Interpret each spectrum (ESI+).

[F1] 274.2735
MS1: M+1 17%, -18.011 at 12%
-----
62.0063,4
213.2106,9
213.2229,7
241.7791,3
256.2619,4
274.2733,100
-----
Ion formula probably C16H36NO2+. Elutes at 5.2 min. CE 30.

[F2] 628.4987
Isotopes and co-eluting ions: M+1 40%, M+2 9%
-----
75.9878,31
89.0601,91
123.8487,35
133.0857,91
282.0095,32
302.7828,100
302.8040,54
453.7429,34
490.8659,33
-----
Ion formula probably C32H70NO10+. Some main peaks are unassigned, so the spectrum may be mixed. Elutes at 5.2 min. CE 30.

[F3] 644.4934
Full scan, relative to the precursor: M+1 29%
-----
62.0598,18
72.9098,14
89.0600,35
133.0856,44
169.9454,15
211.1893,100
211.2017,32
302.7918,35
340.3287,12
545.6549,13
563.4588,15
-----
Ion C32H70NO11+, likely [M+NH4]+ of C32H66O11; structure open. Some main peaks are unassigned, so the spectrum may be mixed. Elutes at 5.2 min. CE 30.

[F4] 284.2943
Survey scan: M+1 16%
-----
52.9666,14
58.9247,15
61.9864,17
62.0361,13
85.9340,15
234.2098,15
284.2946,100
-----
Ion formula probably C18H38NO+. Elutes at 5.2 min. CE 30.

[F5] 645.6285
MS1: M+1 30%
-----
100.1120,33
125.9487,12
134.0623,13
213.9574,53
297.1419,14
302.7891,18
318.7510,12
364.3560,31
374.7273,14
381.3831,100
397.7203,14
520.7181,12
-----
Ion formula probably C42H81N2O2+. Elutes at 5.2 min. CE 30.

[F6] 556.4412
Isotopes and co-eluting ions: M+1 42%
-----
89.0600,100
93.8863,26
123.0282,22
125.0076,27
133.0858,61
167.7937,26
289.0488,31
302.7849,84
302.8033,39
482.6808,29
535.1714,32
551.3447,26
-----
Ion formula probably C28H62NO9+. Some main peaks are unassigned, so the spectrum may be mixed. Elutes at 5.2 min. CE 30.

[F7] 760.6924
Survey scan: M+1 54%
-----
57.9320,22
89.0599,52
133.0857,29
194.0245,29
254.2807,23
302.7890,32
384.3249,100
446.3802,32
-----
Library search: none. No confident formula. Elutes at 5.2 min. CE 30.

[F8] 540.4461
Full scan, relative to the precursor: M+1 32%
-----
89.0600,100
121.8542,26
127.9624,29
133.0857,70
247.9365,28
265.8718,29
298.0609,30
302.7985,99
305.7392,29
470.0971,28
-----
Ion formula probably C28H62NO8+. Some main peaks are unassigned, so the spectrum may be mixed. Elutes at 5.2 min. CE 30.

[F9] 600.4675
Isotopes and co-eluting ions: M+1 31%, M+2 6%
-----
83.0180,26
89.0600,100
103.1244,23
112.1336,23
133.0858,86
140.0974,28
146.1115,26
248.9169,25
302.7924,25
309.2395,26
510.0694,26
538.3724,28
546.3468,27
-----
[M+NH4]+ of C30H62O10: Polidocanol, CCCCCCCCCCCCOCCOCCOCCOCCOCCOCCOCCOCCOCCO, or an isomer much like it. Some main peaks are unassigned, so the spectrum may be mixed. Elutes at 5.2 min. CE 30.

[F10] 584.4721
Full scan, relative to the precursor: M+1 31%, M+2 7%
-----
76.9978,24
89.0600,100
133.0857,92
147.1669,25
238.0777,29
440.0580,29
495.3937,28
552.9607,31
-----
Ion formula probably C30H66NO9+. Elutes at 5.2 min. CE 30.
Ranked candidates for C30H62O9 [M+NH4]+: 39% CCCCCCCCCCCCCCOCCOCCOCCOCCOCCOCCOCCOCCO; 61% something else
Fragment ions: m/z 133.0857 C6H13O3+; m/z 89.0600 C4H9O2+

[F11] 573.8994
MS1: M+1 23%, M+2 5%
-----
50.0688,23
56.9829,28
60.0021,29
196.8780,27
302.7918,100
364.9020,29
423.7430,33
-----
Reads as inorganic or metal-containing ion. Elutes at 5.2 min. CE 30.

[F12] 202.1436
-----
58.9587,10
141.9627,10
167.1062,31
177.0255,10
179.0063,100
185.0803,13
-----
Ion formula probably C10H20NO3+. This spectrum alone may not be enough to confirm it. Some main peaks are unassigned, so the spectrum may be mixed. The spectrum may be mixed. Elutes at 5.2 min. CE 30.

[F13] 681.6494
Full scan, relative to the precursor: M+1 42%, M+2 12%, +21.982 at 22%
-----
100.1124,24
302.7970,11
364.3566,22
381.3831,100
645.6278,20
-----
The ion is C42H85N2O4+. Elutes at 5.2 min. CE 30.

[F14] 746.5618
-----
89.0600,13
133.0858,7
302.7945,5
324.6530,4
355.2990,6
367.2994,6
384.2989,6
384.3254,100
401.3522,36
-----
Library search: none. No confident formula. The spectrum may be mixed. Elutes at 5.2 min. CE 30.

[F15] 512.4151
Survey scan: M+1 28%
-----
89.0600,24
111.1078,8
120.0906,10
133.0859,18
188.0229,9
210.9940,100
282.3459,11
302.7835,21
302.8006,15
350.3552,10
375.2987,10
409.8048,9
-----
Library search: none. No confident formula. Elutes at 5.2 min. CE 30.

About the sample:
Instrument: Thermo Q Exactive HF-X Orbitrap
Preparation in this study: Cells treated 24 h, MTBE/methanol lipid extraction with SPLASH LIPIDOMIX internal standard; reversed phase C30 LC, Q Exactive HF-X, polarity switching, MS 200-1400 m/z.
Run type: pooled QC
Method: data-dependent MS2, positive mode
Run details: material: Hep3B Cells; chromatography: Reversed phase; Thermo Accucore C30 (150 x 2.1mm,2.6um)
Data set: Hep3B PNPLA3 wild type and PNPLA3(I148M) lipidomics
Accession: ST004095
